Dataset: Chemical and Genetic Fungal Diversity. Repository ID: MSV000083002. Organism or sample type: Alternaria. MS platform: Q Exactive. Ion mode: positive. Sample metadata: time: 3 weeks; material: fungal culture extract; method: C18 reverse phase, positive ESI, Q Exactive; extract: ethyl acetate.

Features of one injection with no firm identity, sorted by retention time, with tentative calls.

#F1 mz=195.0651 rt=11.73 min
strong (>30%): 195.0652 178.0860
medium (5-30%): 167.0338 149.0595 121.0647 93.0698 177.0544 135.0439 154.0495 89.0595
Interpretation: Neutral losses: H2O to 177.0544, C2H4 to 167.0338, CH2O2 to 149.0595, C2H2O3 to 121.0647. Low-mass fragments fit 154.0495 C7H8NO3+, 121.0647 C8H9O+, 93.0698 C7H9+, 89.0595 C4H9O2+. Possible markers: 89.0595 (polyethylene glycol unit).

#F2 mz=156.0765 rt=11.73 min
strong (>30%): 110.0712 [C5H8N3+ (loss of CH2O2)] 69.0447 [C3H5N2+ (loss of C3H5NO2)] 58.0653 [C3H8N+ (loss of C3H2N2O2)] 98.0474 139.0742 [C6H9N3O+•] 114.0913
medium (5-30%): 97.0759 [C5H9N2+ (loss of CHNO2)] 138.1023 114.1025 111.0915
Interpretation: Tentatively histidine, NC(Cc1c[nH]cn1)C(=O)O (C6H9N3O2, [M+H]+).
Ranked candidates for C6H9N3O2 [M+H]+: histidine, NC(Cc1c[nH]cn1)C(=O)O, p=0.58; none of these, p=0.42

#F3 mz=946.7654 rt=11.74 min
strong (>30%): 81.0698 [C6H9+] 95.0854 [C7H11+] 67.0543 [C5H7+] 109.1011 [C8H13+] 599.5026 [C39H67O4+] 93.0698 [C7H9+] 613.4801 [C39H65O5+] 531.4046 [C33H55O5+] 491.3711 [C30H51O5+] 83.0854 [C6H11+]
Interpretation: Ion formula probably C57H104NO9+.

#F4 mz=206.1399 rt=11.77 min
strong (>30%): 206.1391 [C10H16N5+ precursor] 73.0647 116.0527 188.0341 165.0909 165.0541 165.1131 [C8H13N4+ (loss of C2H3N)] 137.0820 [C6H9N4+ (loss of C4H7N)] 189.1128 [C10H13N4+ (loss of NH3)] 164.0923 [C7H10N5+ (loss of C3H6)]
Interpretation: Ion formula probably C10H16N5+. This ion alone may not settle the call.

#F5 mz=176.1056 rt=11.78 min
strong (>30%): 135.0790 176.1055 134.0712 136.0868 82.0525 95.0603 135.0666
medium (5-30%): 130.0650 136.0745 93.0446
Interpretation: Neutral losses: C2H6O to 130.0650. Low-mass fragments fit 136.0868 C7H10N3+, 135.0666 C6H7N4+, 134.0712 C7H8N3+, 130.0650 C9H8N+. Possible markers: 130.0650 (indole methylene).

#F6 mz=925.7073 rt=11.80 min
strong (>30%): 925.7076 [C55H98NaO9+ precursor]
medium (5-30%): 335.2187 [C18H32NaO4+] 669.4684 [C39H66NaO7+] 629.4734 [C37H66NaO6+] 81.0699 [C6H9+] 95.0854 [C7H11+] 67.0543 [C5H7+] 613.4799 311.2031
weak (<5%): 93.0698 [C7H9+]
Interpretation: Ion formula probably C55H98NaO9+.

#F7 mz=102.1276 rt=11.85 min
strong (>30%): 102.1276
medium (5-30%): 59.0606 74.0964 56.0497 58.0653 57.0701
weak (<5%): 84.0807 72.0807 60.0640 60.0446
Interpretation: Composition C6H16N+; not identified further.

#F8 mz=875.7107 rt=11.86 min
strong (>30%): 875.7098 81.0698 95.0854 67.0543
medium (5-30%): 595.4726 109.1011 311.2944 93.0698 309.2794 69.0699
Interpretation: Low-mass fragments fit 109.1011 C8H13+, 95.0854 C7H11+, 93.0698 C7H9+, 81.0698 C6H9+, 69.0699 C5H9+, 67.0543 C5H7+.
